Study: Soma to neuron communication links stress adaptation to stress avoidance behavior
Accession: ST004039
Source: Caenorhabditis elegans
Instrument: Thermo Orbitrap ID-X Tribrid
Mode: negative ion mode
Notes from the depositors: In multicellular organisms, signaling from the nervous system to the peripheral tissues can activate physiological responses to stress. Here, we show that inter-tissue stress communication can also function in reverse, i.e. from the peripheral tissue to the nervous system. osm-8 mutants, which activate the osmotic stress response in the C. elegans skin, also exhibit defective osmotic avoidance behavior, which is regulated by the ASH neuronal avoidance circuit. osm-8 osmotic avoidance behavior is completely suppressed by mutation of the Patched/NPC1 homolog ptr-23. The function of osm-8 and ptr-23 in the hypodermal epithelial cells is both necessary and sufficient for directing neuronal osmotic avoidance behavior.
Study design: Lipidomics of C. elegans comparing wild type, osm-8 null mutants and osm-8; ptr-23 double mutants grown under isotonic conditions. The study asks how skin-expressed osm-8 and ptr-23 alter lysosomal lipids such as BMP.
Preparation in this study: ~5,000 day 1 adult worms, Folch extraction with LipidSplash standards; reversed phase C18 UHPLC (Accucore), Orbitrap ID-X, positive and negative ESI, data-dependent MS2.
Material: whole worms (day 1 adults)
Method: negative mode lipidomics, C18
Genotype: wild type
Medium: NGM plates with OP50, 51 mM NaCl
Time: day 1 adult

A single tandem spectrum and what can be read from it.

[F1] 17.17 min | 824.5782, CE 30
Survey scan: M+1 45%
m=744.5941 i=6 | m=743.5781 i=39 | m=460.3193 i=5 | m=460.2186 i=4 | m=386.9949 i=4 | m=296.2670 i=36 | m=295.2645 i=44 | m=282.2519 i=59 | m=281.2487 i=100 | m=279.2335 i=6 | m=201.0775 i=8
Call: Probably PE O-38:2, C43H84NO7P, as [M-H+HCOONa]-. Another ion of the same compound would help confirm this. (p = 0.74).
Annotated peaks: 201.0775: C9H13O5-; 279.2335: C18H31O2-; 281.2487: C18H33O2-; 295.2645: C19H35O2-; 460.3193: C24H47NO5P-
